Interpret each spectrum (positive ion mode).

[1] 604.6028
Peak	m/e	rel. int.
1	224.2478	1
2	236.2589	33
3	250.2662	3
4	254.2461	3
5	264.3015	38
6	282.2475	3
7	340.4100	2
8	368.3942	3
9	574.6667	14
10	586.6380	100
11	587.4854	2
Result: The ion is C40H78NO2+. This scan alone may not settle the call. Some main peaks are unassigned, so the spectrum may be mixed. RT 1480 s.

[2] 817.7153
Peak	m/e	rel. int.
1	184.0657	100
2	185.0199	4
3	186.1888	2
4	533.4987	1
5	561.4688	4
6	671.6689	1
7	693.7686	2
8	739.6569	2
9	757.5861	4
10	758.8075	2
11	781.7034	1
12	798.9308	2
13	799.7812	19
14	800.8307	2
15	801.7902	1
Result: Probably SM 42:0;O2, C47H97N2O6P, as [M+H]+. This scan alone may not settle the call. Estimated probability 0.73. RT 1480 s.

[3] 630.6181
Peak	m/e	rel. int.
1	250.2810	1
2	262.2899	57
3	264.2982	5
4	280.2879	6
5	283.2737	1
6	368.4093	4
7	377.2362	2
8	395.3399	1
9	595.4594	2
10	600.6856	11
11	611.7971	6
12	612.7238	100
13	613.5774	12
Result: The ion is C42H80NO2+. This scan alone may not settle the call. Some main peaks are unassigned, so the spectrum may be mixed. RT 1487 s.

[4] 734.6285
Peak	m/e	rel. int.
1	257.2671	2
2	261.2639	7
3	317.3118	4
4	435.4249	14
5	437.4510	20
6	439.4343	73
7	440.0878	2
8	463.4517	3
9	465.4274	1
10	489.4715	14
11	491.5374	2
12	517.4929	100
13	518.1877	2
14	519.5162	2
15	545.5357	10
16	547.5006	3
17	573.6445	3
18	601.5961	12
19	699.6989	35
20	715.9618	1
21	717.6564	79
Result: Best ion formula, uncertain: C45H84NO6+. This scan alone may not settle the call. RT 1490 s.

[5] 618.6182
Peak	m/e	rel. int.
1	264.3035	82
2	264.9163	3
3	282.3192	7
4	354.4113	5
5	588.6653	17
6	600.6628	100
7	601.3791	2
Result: The ion is C41H80NO2+. This scan alone may not settle the call. Some main peaks are unassigned, so the spectrum may be mixed. RT 1495 s.

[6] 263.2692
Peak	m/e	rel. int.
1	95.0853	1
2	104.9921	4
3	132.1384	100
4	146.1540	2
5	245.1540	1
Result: Best ion formula, uncertain: C14H35N2O2+. Estimated probability 0.74. RT 1497 s.

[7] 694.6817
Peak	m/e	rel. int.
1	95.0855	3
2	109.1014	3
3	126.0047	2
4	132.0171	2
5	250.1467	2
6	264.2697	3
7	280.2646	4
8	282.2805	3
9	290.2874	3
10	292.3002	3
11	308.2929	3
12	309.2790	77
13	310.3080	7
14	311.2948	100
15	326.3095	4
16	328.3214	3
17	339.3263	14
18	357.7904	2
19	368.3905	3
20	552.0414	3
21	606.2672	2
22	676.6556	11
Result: Ranked ion formulas (unconfirmed): C43H88N3O3+, score 0.38. RT 1498 s.

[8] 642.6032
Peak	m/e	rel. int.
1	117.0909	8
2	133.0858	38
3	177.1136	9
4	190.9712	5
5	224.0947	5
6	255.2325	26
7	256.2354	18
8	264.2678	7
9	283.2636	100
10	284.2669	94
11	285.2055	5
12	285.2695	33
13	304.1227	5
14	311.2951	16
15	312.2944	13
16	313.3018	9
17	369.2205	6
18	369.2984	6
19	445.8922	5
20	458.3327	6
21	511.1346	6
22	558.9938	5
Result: Assigned ions: 283.2636 C18H35O2+, 255.2325 C16H31O2+. Best ion formula, uncertain: C39H80NO5+. RT 1506 s.

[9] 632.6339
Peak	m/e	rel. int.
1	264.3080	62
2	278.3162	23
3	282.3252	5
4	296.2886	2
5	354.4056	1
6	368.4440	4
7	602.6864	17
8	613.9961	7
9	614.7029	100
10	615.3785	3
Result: Best ion formula, uncertain: C42H82NO2+. This scan alone may not settle the call. Some main peaks are unassigned, so the spectrum may be mixed. RT 1513 s.

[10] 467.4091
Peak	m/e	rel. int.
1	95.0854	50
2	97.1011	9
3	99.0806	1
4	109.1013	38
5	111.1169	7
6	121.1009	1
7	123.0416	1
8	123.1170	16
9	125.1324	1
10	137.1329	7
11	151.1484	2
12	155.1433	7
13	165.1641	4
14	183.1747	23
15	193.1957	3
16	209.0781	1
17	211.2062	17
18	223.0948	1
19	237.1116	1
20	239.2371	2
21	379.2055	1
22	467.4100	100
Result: Fragments: 183.1747 C12H23O+, 109.1013 C8H13+, 95.0854 C7H11+. Best ion formula, uncertain: C29H55O4+. Class: Glycerolipids. Estimated probability 0.66. RT 1515 s.

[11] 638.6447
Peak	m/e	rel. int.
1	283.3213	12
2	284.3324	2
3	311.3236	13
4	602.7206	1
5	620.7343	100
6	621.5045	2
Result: The ion is C41H84NO3+. This scan alone may not settle the call. Some main peaks are unassigned, so the spectrum may be mixed. RT 1517 s.

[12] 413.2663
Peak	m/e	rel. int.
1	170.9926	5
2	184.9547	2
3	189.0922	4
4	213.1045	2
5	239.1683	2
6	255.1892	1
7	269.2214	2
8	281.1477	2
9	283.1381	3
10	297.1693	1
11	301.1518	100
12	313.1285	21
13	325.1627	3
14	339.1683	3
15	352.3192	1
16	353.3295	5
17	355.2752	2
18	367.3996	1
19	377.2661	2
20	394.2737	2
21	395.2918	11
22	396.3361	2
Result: Best ion formula, uncertain: C24H38NaO4+. This scan alone may not settle the call. RT 1524 s.

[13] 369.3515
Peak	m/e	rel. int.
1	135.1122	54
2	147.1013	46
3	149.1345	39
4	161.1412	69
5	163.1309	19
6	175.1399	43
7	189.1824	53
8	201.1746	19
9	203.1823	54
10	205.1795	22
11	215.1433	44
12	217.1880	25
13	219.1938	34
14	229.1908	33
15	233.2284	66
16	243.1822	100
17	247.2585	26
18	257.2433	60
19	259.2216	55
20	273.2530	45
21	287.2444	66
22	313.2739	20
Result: The ion is C27H45+. This scan alone may not settle the call. Some main peaks are unassigned, so the spectrum may be mixed. RT 1525 s.

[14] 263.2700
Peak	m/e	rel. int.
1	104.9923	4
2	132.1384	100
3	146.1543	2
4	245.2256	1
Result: Best ion formula, uncertain: C14H35N2O2+. Estimated probability 0.74. RT 1525 s.

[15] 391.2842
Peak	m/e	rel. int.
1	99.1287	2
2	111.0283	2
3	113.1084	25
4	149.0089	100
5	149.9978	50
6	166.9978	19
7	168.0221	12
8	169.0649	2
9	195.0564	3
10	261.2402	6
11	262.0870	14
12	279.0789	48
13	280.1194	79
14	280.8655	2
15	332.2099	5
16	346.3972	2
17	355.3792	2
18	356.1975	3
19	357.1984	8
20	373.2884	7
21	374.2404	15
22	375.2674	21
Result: Best ion formula, uncertain: C24H39O4+. This scan alone may not settle the call. Some main peaks are unassigned, so the spectrum may be mixed. RT 1528 s.

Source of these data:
Instrument: LTQ Velos ETD
Study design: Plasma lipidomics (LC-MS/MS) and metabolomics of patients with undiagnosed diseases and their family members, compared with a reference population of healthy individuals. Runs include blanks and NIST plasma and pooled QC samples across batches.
Method: LC-MS/MS lipidomics, positive mode
Run type: pooled QC
Study: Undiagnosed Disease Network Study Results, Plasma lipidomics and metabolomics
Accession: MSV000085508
